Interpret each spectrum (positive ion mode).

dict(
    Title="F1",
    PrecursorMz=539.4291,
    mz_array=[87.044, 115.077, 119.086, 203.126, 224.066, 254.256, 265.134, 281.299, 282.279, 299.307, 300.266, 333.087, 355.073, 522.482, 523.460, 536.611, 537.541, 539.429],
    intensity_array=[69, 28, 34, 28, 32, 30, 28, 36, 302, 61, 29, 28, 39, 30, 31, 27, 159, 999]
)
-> Best ion formula, uncertain: C30H60NaO6+. Another ion of the same compound would help confirm this. Retention 9.2 min.

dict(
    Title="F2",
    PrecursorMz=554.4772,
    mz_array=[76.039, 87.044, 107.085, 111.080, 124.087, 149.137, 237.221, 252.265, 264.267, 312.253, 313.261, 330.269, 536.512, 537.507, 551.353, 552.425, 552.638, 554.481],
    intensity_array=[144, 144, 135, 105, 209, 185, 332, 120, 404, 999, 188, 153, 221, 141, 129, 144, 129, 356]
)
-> Best ion formula, uncertain: C33H64NO5+. This scan alone may not settle the call. Retention 9.6 min.
Chance of each structure for C33H63NO5 [M+H]+: Topostin B-553, CCCCCCCCCCCCCC(CC(=O)NCC(=O)O)OC(=O)CCCCCCCCCCCC(C)C 0.13; 2-(9-decanoyloxyhenicosanoylamino)acetic acid, CCCCCCCCCCCCC(CCCCCCCC(=O)NCC(=O)O)OC(=O)CCCCCCCCC 0.03; 2-(9-tetradecanoyloxyheptadecanoylamino)acetic acid, CCCCCCCCCCCCCC(=O)OC(CCCCCCCC)CCCCCCCC(=O)NCC(=O)O 0.03; 2-(9-undecanoyloxyicosanoylamino)acetic acid, CCCCCCCCCCCC(CCCCCCCC(=O)NCC(=O)O)OC(=O)CCCCCCCCCC 0.03; 2-(9-dodecanoyloxynonadecanoylamino)acetic acid, CCCCCCCCCCCC(=O)OC(CCCCCCCCCC)CCCCCCCC(=O)NCC(=O)O 0.03; something else 0.75
Assigned peaks: 76.039 C2H6NO2+; 87.044 C4H7O2+; 107.085 C8H11+; 111.080 C7H11O+; 237.221 C16H29O+; 312.253 C18H34NO3+; 554.481 precursor

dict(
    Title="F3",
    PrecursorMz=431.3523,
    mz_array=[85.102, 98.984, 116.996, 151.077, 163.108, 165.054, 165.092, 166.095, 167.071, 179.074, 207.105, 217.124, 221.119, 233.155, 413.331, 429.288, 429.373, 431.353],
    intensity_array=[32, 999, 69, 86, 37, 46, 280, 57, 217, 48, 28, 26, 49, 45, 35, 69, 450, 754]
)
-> Best ion formula, uncertain: C28H47O3+. This scan alone may not settle the call. Retention 9.2 min.

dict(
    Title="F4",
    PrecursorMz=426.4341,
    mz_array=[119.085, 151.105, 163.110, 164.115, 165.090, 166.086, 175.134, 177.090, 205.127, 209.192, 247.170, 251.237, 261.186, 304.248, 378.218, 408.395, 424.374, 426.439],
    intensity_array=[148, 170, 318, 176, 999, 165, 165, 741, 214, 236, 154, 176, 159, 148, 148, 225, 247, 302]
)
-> Best ion formula, uncertain: C27H56NO2+. This scan alone may not settle the call. Retention 9.5 min.

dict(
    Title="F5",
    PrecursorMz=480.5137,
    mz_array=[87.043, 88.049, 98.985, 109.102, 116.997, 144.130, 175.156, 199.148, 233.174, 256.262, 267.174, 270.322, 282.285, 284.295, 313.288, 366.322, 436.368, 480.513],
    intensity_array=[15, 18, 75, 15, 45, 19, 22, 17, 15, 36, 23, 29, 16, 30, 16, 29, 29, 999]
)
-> Best ion formula, uncertain: C32H66NO+. This scan alone may not settle the call. Retention 9.5 min.

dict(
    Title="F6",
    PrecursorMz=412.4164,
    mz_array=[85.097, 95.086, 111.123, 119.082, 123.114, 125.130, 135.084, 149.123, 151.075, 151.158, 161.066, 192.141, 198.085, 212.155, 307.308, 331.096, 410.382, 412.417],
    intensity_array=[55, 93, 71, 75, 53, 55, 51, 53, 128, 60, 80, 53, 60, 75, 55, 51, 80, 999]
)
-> Best ion formula, uncertain: C26H54NO2+. Retention 9.2 min.

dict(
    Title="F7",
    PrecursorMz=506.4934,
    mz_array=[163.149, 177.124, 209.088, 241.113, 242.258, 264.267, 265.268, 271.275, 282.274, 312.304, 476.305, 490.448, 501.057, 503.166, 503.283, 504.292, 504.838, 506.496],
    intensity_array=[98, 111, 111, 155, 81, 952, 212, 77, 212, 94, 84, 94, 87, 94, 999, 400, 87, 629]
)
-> The ion is C33H64NO2+. This scan alone may not settle the call. Much of the strong signal is not assigned to this ion. Retention 9.5 min.

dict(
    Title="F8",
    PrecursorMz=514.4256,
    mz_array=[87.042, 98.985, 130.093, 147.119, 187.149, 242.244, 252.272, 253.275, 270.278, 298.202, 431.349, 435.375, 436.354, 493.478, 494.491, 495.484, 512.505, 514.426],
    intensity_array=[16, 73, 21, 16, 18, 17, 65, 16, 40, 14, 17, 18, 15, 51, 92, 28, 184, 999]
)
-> Best ion formula, uncertain: C33H56NO3+. This scan alone may not settle the call. Retention 9.3 min.

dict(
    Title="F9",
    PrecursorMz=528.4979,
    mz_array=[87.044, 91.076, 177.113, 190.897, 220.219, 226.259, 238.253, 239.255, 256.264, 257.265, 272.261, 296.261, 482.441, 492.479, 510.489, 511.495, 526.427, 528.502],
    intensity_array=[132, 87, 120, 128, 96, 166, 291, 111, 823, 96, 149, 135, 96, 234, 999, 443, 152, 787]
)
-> Probably Cer 32:0;O3, C32H65NO4, as [M+H]+. Retention 9.2 min.
Assigned peaks: 87.044 C4H7O2+; 91.076 C4H11O2+; 238.253 C16H32N+; 256.264 C16H34NO+; 492.479 C32H62NO2+ (2 H2O lost); 510.489 C32H64NO3+ (H2O lost); 528.502 precursor

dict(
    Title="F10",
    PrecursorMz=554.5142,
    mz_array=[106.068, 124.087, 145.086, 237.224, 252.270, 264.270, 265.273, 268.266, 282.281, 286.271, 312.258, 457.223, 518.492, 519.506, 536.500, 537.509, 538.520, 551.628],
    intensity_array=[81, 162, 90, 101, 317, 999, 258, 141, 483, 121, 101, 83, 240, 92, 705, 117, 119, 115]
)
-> Probably Cer 34:1;O3, C34H67NO4, as [M+H]+. Retention 9.5 min.
Assigned peaks: 145.086 C7H13O3+; 252.270 C17H34N+; 264.270 C18H34N+; 282.281 C18H36NO+; 518.492 C34H64NO2+ (2 H2O lost)

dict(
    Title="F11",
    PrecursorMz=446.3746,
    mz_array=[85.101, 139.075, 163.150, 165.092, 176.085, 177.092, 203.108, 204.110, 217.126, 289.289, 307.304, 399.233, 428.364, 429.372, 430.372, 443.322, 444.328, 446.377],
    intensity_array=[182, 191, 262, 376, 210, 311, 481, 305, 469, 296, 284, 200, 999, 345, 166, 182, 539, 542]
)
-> Neutral losses: H2O to 428.364. Fragments with one fitting formula: 85.101 C6H13+. Formula: undetermined. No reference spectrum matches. Retention 9.2 min.

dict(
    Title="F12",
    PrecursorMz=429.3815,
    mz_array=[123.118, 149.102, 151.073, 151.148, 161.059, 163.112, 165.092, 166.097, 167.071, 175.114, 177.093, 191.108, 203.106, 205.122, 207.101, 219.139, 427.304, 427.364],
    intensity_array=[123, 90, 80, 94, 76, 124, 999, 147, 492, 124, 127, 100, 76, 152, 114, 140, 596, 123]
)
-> Fragments with one fitting formula: 165.092 C10H13O2+, 163.112 C11H15O+, 151.148 C11H19+. Formula: undetermined. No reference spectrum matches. Retention 9.3 min.

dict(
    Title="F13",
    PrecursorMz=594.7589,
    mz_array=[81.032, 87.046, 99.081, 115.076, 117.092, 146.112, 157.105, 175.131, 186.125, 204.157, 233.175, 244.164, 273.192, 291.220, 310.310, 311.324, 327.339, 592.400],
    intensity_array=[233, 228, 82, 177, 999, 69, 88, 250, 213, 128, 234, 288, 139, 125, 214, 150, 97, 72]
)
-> Fragments with one fitting formula: 117.092 C6H13O2+, 115.076 C6H11O2+, 99.081 C6H11O+. Formula: undetermined. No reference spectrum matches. Retention 9.2 min.

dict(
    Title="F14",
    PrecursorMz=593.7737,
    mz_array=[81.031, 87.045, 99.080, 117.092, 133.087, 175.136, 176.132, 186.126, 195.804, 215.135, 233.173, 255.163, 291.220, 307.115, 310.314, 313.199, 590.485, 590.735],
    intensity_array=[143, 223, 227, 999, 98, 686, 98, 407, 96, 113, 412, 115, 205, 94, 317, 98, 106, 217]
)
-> Fragments with one fitting formula: 117.092 C6H13O2+, 87.045 C4H7O2+. Formula: undetermined. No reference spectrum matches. Retention 9.2 min.

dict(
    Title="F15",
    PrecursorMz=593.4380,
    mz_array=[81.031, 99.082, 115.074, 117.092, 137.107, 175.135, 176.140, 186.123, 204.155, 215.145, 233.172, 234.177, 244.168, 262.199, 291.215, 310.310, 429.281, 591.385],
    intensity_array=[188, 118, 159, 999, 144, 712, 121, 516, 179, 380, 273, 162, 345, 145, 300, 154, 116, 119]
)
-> Best ion formula, uncertain: C30H61N2O9+. This scan alone may not settle the call. Retention 9.2 min.

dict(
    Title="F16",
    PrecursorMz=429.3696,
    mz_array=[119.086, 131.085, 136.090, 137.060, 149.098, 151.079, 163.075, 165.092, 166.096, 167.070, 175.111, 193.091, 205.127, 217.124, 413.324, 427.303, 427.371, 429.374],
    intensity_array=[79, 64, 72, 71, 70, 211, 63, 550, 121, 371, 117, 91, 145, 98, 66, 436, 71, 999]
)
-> Fragments with one fitting formula: 131.085 C10H11+, 119.086 C9H11+. Formula: undetermined. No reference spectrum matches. Retention 9.3 min.

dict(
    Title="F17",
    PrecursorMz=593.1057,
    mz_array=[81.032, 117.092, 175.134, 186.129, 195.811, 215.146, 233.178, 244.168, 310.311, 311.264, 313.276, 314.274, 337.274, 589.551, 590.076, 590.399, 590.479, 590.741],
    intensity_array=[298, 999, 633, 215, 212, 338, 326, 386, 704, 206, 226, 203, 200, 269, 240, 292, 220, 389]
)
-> Fragments with one fitting formula: 117.092 C6H13O2+. Formula: undetermined. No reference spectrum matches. Retention 9.1 min.

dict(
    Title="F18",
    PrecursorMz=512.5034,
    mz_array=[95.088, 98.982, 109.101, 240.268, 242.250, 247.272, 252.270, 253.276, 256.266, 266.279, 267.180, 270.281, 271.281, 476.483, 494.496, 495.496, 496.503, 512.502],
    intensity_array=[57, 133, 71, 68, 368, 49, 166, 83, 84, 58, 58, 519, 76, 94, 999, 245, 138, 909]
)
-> The ion is C32H66NO3+. This scan alone may not settle the call. Retention 9.4 min.

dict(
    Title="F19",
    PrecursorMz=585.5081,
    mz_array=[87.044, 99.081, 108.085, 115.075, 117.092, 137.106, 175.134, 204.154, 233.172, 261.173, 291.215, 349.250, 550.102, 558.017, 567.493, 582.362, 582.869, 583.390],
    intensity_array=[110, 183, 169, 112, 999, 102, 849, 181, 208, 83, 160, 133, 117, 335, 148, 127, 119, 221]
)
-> Fragments with one fitting formula: 117.092 C6H13O2+, 99.081 C6H11O+, 87.044 C4H7O2+. Formula: undetermined. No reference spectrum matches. Retention 9.3 min.

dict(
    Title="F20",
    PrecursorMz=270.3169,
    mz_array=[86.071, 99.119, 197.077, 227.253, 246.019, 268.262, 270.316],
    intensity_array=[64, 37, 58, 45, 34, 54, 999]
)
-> Best ion formula, uncertain: C18H40N+. Retention 9.5 min.

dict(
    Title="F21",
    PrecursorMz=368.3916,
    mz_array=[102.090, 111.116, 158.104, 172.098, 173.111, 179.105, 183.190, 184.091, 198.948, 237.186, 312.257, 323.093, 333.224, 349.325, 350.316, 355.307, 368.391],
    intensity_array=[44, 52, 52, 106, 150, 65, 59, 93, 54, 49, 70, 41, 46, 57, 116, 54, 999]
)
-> Best ion formula, uncertain: C24H50NO+. This scan alone may not settle the call. Retention 9.5 min.

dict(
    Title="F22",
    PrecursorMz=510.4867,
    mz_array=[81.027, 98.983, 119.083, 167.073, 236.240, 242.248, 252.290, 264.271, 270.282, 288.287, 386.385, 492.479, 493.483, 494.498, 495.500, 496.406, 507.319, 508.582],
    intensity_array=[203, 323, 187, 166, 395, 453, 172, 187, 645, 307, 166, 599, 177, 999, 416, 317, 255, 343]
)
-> The ion is C32H64NO3+. This scan alone may not settle the call. Much of the strong signal is not assigned to this ion. Retention 9.3 min.

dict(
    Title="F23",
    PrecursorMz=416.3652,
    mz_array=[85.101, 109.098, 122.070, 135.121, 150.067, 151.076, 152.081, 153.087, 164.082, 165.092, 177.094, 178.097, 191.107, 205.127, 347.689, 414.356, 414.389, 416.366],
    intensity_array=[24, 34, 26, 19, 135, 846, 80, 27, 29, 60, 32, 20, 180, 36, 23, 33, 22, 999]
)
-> Fragments with one fitting formula: 165.092 C10H13O2+, 151.076 C9H11O2+. Formula: undetermined. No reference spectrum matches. Retention 9.4 min.

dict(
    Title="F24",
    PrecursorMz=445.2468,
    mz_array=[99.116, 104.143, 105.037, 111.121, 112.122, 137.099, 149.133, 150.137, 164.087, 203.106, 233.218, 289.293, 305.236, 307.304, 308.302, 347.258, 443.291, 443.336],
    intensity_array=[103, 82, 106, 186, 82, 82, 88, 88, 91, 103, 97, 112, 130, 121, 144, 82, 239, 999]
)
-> Fragments with one fitting formula: 149.133 C11H17+, 99.116 C7H15+. Formula: undetermined. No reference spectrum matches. Retention 9.3 min.

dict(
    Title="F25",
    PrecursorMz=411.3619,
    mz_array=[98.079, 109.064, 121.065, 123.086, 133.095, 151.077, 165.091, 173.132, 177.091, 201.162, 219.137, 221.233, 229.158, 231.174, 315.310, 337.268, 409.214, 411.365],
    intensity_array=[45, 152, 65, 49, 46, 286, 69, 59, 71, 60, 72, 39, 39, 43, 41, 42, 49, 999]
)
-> Best ion formula, uncertain: C29H47O+. This scan alone may not settle the call. Retention 9.4 min.

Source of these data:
Species: Homo sapiens
Acquired on: maXis
Preparation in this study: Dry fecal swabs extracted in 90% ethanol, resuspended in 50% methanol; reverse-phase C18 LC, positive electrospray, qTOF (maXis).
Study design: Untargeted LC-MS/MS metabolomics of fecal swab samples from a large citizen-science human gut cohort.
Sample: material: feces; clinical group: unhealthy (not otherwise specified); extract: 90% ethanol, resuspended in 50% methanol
Project: AmericanGut3K dataset
